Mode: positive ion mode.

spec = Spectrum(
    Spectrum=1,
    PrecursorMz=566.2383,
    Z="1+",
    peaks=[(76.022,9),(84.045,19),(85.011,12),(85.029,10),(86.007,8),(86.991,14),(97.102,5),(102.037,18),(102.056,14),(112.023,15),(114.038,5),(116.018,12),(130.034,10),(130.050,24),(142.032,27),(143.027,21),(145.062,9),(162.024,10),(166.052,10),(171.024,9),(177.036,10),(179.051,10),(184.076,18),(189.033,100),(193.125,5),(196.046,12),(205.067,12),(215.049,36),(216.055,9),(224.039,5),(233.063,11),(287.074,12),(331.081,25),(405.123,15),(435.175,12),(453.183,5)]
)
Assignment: Ion formula probably C23H40N3O11S+. (p = 0.56). Observed at 181 s.
Fragment ions: 76.022: C2H6NS+; 84.045: C4H6NO+; 85.011: C4H5S+; 85.029: C4H5O2+; 86.007: C3H4NS+; 86.991: C3H3OS+; 97.102: C7H13+; 102.037: C4H8NS+; 102.056: C4H8NO2+; 114.038: C5H8NS+; 130.050: C5H8NO3+; 142.032: C6H8NOS+; 143.027: C5H7N2OS+; 162.024: C8H6N2S+•; 171.024: C2H7N2O7+; 193.125: C9H21O2S+; 196.046: C5H10NO7+; 205.067: C12H13OS+; 224.039: C6H10NO8+; 331.081: C9H19N2O9S+; 405.123: C17H25O9S+; 435.175: C21H27N2O8+

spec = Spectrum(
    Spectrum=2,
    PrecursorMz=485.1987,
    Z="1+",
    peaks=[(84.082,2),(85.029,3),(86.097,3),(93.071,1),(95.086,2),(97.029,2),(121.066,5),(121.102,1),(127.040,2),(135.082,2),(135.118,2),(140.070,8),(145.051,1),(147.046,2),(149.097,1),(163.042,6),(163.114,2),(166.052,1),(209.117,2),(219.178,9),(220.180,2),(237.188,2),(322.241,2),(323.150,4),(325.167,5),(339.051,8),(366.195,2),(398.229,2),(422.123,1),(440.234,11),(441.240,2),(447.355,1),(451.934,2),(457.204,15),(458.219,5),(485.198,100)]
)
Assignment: Mass differences fit CO to 457.204. Fragments with one fitting formula: 149.097 C10H13O+, 135.118 C10H15+, 127.040 C6H7O3+, 97.029 C5H5O2+, 95.086 C7H11+, 93.071 C7H9+, 86.097 C5H12N+, 85.029 C4H5O2+, 84.082 C5H10N+. Often a marker: 86.097 (leucine or isoleucine immonium); isomers are possible. No confident formula. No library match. Observed at 181 s.

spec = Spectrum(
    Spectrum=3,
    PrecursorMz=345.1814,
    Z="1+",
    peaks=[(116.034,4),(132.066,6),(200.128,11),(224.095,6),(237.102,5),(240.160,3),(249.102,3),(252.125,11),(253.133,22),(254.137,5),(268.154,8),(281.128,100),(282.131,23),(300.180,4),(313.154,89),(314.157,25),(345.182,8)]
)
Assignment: Likely formula C19H24N2O4 ([M+H]+, ion C19H25N2O4+). (p = 0.86). Observed at 176 s.
Fragment ions: 132.066: C5H10NO3+; 200.128: C10H18NO3+; 252.125: C16H16N2O+•; 253.133: C16H17N2O+ (loss of C3H8O3); 268.154: C14H22NO4+ (loss of C5H3N); 281.128: C17H17N2O2+ (loss of C2H8O2); 313.154: C18H21N2O3+ (loss of CH4O); 345.182: precursor

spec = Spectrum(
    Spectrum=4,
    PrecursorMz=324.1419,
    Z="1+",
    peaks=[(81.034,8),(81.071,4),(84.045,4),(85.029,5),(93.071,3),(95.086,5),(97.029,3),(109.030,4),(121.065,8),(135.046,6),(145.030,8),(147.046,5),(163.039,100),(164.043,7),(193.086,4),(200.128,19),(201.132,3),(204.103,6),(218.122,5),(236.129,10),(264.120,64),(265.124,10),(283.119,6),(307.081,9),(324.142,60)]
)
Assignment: Ion formula probably C14H23NNaO6+. This spectrum alone may not be enough to confirm it. (p = 0.70). Observed at 177 s.
Fragment ions: 81.034: C5H5O+; 85.029: C4H5O2+; 95.086: C7H11+; 121.065: C8H9O+; 163.039: C9H7O3+; 200.128: C10H18NO3+; 204.103: C12H14NO2+; 236.129: C13H18NO3+ (loss of CH5NaO3); 264.120: C12H19NNaO4+ (loss of C2H4O2); 283.119: C14H19O6+ (loss of H4NNa); 324.142: precursor

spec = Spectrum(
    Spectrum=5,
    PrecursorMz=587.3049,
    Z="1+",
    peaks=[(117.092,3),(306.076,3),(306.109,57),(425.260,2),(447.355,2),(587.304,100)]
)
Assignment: Tentatively Mizagliflozin, Cc1cc(OCCCNCC(C)(C)C(N)=O)ccc1Cc1c(OC2OC(CO)C(O)C(O)C2O)n[nH]c1C(C)C or a related isomer (C28H44N4O8, [M+Na]+). (p = 0.63). Observed at 182 s.
Ranked candidates for C28H44N4O8 [M+Na]+: 0.27 Mizagliflozin, Cc1cc(OCCCNCC(C)(C)C(N)=O)ccc1Cc1c(OC2OC(CO)C(O)C(O)C2O)n[nH]c1C(C)C; 0.73 not listed
Fragment ions: 306.076: C18H12NO4+; 587.304: precursor

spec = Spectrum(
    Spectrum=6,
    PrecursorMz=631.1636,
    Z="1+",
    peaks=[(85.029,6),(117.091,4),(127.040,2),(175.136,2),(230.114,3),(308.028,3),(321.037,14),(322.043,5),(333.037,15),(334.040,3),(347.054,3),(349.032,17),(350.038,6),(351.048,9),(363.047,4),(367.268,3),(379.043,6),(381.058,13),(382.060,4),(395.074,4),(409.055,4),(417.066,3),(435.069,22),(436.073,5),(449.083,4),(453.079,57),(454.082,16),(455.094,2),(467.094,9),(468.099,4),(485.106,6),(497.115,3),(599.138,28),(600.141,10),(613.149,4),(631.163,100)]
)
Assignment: Tentatively COc1cc2oc(-c3ccc(O)c(O)c3)cc(=O)c2c(O)c1C1OC(CO)C(O)C(O)C1OC1OC(C)C(O)C(O)C1O or a related isomer (C28H32O15, [M+Na]+). (p = 0.50). Observed at 180 s.
Fragment ions: 85.029: C4H5O2+; 117.091: C6H13O2+; 321.037: C16H10NaO6+; 333.037: C17H10NaO6+; 349.032: C17H10NaO7+; 351.048: C17H12NaO7+; 363.047: C18H12NaO7+; 379.043: C18H12NaO8+; 381.058: C18H14NaO8+; 409.055: C19H14NaO9+; 435.069: C21H16NaO9+; 449.083: C22H18NaO9+; 453.079: C21H18NaO10+; 467.094: C22H20NaO10+; 485.106: C22H22NaO11+; 599.138: C27H28NaO14+ (loss of CH4O); 631.163: precursor

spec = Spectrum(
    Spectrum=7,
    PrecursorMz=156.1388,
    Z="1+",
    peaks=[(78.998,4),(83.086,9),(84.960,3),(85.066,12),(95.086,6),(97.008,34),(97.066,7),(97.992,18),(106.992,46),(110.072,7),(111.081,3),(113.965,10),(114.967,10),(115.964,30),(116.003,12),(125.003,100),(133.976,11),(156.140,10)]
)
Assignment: Composition C9H18NO+; not identified further. Possibly formed in the source. Some main peaks are unassigned, so the spectrum may be mixed. Observed at 178 s.

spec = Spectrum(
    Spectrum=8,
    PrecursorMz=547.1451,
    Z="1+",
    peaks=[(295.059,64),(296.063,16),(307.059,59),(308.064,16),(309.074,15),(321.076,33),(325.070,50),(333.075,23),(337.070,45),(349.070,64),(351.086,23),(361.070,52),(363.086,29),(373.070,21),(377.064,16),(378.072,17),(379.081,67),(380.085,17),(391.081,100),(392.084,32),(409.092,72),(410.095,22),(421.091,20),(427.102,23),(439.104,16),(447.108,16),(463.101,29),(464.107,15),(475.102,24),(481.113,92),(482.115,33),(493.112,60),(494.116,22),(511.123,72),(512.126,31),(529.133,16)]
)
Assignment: Composition C26H27O13+; not identified further. Class: Flavonoids. (p = 1.00). Observed at 182 s.
Fragment ions: 295.059: C17H11O5+; 307.059: C18H11O5+; 321.076: C19H13O5+; 325.070: C18H13O6+; 333.075: C20H13O5+; 337.070: C19H13O6+; 349.070: C20H13O6+; 351.086: C20H15O6+; 363.086: C21H15O6+; 378.072: C21H14O7+•; 379.081: C21H15O7+; 409.092: C22H17O8+; 421.091: C23H17O8+; 427.102: C22H19O9+; 439.104: C23H19O9+; 447.108: C25H19O8+; 463.101: C25H19O9+ (loss of CH8O4); 475.102: C26H19O9+ (loss of H8O4); 481.113: C25H21O10+ (loss of CH6O3); 493.112: C26H21O10+ (loss of 3 H2O); 511.123: C26H23O11+ (loss of 2 H2O); 529.133: C26H25O12+ (loss of H2O)

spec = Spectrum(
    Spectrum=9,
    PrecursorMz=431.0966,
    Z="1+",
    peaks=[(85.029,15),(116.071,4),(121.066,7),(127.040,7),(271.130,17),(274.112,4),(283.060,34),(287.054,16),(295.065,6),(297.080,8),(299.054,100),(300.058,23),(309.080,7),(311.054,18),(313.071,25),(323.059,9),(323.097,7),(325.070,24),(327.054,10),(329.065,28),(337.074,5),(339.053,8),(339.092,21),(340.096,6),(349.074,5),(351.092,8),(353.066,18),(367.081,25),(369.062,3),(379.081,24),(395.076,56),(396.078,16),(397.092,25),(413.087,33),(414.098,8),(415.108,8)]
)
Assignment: Likely formula C21H18O10 ([M+H]+, ion C21H19O10+). Class: Flavonoids. (p = 0.86). Observed at 179 s.
Ranked candidates for C21H18O10 [M+H]+: 0.12 Derhamnosylmaysin, CC1OC(c2c(O)cc3oc(-c4ccc(O)c(O)c4)cc(=O)c3c2O)C(O)C(O)C1=O; 0.88 not listed
Fragment ions: 85.029: C4H5O2+; 283.060: C16H11O5+; 287.054: C15H11O6+; 299.054: C16H11O6+; 311.054: C17H11O6+; 313.071: C17H13O6+; 325.070: C18H13O6+; 329.065: C17H13O7+; 353.066: C19H13O7+ (loss of C2H6O3); 367.081: C20H15O7+ (loss of CH2O2 + H2O); 395.076: C21H15O8+ (loss of 2 H2O); 413.087: C21H17O9+ (loss of H2O)

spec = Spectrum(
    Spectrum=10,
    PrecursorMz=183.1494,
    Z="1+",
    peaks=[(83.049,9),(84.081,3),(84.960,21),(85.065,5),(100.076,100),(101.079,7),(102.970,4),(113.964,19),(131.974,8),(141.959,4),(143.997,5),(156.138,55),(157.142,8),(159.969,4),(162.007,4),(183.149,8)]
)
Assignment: Likely formula C10H18N2O ([M+H]+, ion C10H19N2O+). This scan alone may not settle the call. (p = 0.88). Observed at 182 s.
Fragment ions: 83.049: C5H7O+; 85.065: C5H9O+ (loss of C5H10N2); 100.076: C5H10NO+ (loss of C5H9N); 156.138: C9H18NO+ (loss of HCN); 183.149: precursor

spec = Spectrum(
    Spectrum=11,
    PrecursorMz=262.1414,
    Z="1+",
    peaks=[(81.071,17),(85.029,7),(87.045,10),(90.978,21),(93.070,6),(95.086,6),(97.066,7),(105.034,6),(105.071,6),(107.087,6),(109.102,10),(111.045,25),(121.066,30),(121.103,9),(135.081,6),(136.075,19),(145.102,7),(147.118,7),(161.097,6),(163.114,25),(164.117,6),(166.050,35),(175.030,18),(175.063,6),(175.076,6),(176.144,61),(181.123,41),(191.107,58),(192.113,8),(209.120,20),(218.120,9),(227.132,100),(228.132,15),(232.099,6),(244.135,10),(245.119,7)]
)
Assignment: Fragments with one fitting formula: 135.081 C9H11O+, 109.102 C8H13+, 107.087 C8H11+, 105.071 C8H9+, 97.066 C6H9O+, 95.086 C7H11+, 93.070 C7H9+, 87.045 C4H7O2+, 85.029 C4H5O2+, 81.071 C6H9+. No confident formula. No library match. Observed at 179 s.

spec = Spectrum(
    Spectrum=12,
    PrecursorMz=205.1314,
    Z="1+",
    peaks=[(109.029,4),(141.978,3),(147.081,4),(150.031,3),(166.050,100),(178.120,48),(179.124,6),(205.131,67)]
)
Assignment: Ion formula probably C10H18N2NaO+. Observed at 177 s.

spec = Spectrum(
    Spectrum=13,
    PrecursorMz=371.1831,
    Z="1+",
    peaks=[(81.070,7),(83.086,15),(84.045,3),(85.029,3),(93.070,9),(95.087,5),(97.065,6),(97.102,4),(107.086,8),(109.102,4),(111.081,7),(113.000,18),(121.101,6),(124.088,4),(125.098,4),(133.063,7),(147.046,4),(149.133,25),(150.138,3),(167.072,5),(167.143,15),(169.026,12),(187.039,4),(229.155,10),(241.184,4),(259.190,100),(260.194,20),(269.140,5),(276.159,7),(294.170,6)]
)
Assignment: Ion formula probably C20H28NaO5+. This spectrum alone may not be enough to confirm it. Observed at 179 s.

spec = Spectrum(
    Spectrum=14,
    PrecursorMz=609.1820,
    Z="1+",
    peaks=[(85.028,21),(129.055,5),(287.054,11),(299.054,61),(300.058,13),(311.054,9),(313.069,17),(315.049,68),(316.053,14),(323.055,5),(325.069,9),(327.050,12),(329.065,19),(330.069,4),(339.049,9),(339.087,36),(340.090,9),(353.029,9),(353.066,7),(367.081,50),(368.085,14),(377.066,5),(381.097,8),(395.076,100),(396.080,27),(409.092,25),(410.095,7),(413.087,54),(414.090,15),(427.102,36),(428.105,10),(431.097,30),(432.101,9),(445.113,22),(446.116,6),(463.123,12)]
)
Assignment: Composition C28H33O15+; not identified further. (p = 0.99). Observed at 180 s.
Fragment ions: 85.028: C4H5O2+; 129.055: C6H9O3+; 287.054: C15H11O6+; 299.054: C16H11O6+; 311.054: C17H11O6+; 313.069: C17H13O6+; 315.049: C16H11O7+; 323.055: C18H11O6+; 325.069: C18H13O6+; 327.050: C17H11O7+; 329.065: C17H13O7+; 339.049: C18H11O7+; 339.087: C19H15O6+; 353.066: C19H13O7+; 367.081: C20H15O7+; 381.097: C21H17O7+; 413.087: C21H17O9+; 427.102: C22H19O9+; 431.097: C21H19O10+; 445.113: C22H21O10+; 463.123: C22H23O11+

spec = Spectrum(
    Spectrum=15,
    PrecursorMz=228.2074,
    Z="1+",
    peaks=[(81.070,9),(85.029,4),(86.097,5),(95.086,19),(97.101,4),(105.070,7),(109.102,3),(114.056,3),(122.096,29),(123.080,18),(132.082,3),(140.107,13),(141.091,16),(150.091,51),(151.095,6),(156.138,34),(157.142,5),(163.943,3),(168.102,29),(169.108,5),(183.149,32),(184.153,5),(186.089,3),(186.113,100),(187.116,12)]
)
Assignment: Ion formula probably C12H26N3O+. This scan alone may not settle the call. Some main peaks are unassigned, so the spectrum may be mixed. Observed at 177 s.

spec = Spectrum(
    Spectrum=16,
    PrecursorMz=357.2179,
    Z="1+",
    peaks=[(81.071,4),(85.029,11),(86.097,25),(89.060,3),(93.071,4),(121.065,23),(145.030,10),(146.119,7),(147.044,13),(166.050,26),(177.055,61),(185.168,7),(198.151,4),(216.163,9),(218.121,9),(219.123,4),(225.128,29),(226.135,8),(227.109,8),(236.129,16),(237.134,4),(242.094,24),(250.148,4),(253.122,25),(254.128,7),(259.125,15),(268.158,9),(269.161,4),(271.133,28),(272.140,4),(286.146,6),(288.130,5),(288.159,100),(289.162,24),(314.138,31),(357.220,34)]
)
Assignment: Fragments with one fitting formula: 86.097 C5H12N+, 85.029 C4H5O2+. Often a marker: 86.097 (leucine or isoleucine immonium); isomers are possible. No confident formula. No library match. Observed at 176 s.

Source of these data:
Source: Zea mays
Mass spectrometer: Q-Exactive
Preparation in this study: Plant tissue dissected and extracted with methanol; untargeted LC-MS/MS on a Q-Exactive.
Extract: methanol
Material: corn plant tissue
Treatment: untreated control
Project: Corn-Bacillus Interaction V
